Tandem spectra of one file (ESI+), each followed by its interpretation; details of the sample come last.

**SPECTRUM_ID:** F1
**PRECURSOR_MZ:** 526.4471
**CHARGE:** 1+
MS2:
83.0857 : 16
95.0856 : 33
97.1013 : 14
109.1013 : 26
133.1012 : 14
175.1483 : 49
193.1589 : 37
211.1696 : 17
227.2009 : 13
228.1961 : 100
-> Ion formula probably C31H60NO5+. Class: Carboxylic acids and derivatives. A better scan would help confirm this. Observed at 11.7 min.

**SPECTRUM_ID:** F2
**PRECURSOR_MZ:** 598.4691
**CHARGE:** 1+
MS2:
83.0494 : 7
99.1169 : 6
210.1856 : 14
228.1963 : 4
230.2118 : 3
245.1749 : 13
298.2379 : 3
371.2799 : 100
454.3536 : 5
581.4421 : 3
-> C34H64NO7+; most likely C34H60O7 as [M+NH4]+. No structure assigned. A better scan would help confirm this. Observed at 11.8 min.

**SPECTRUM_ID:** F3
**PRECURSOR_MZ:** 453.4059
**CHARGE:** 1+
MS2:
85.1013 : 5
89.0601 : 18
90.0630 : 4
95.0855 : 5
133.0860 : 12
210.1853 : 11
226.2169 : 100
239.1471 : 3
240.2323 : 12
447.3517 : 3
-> Ion formula probably C27H53N2O3+. Another ion of the same compound would help confirm this. Observed at 11.2 min.

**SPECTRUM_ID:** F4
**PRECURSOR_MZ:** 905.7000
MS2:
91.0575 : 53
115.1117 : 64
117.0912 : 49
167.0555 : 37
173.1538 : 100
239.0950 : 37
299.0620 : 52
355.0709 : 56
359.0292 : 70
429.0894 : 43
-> Fragments with one fitting formula: 173.1538 C10H21O2+, 117.0912 C6H13O2+, 115.1117 C7H15O+. No formula scored well. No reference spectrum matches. Observed at 11.6 min.

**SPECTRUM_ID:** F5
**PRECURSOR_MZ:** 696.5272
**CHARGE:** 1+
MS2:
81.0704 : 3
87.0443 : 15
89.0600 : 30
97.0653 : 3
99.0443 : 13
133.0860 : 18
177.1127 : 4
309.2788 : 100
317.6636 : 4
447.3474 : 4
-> [M+NH4]+ of C36H70O11; a weak lead is CCCCCCCCC=CCCCCCCCC(=O)OCCOCCOCCOCCOCCOCCOCCOCCOCCO or something close to it. Class: Fatty Acyls. Observed at 11.5 min.
Candidates for C36H70O11 [M+NH4]+, with the chance of each: CCCCCCCCC=CCCCCCCCC(=O)OCCOCCOCCOCCOCCOCCOCCOCCOCCO, p=62%; none of these, p=38%

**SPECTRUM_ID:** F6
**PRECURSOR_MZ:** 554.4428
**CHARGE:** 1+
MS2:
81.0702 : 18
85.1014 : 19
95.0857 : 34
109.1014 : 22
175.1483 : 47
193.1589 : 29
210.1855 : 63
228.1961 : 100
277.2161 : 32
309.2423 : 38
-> Fragments with one fitting formula: 109.1014 C8H13+, 95.0857 C7H11+, 85.1014 C6H13+, 81.0702 C6H9+. Ranked ion formulas (unconfirmed): C32H60NO6+ (96% of fragment height). If right, neutral C32H56O6, [M+NH4]+. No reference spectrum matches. Observed at 11.4 min.

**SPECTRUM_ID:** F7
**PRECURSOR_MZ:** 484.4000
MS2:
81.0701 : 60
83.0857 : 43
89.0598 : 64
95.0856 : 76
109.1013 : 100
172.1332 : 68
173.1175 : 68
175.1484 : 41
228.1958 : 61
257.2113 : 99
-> Ion formula probably C28H54NO5+. Observed at 11.4 min.

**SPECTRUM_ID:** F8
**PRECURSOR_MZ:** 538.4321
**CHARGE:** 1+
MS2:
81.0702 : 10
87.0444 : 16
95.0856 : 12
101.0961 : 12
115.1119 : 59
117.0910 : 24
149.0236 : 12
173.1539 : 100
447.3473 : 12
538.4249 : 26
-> Ion formula probably C28H60NO8+. The call may need more than this one scan. Observed at 11.2 min.
Candidates for C28H56O8 [M+NH4]+, with the chance of each: CCCCCCCCCCCCCCCOCCOCCOCCOCCOCCOCC(=O)OC, p=21%; none of these, p=79%

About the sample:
Source given for the study: environmental samples
Instrument: Q Exactive
Preparation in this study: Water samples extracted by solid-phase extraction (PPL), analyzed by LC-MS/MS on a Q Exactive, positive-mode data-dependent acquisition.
Setting: coral reef, Moorea
Material: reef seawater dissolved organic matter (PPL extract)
Extract: solid-phase extraction (PPL)
Study: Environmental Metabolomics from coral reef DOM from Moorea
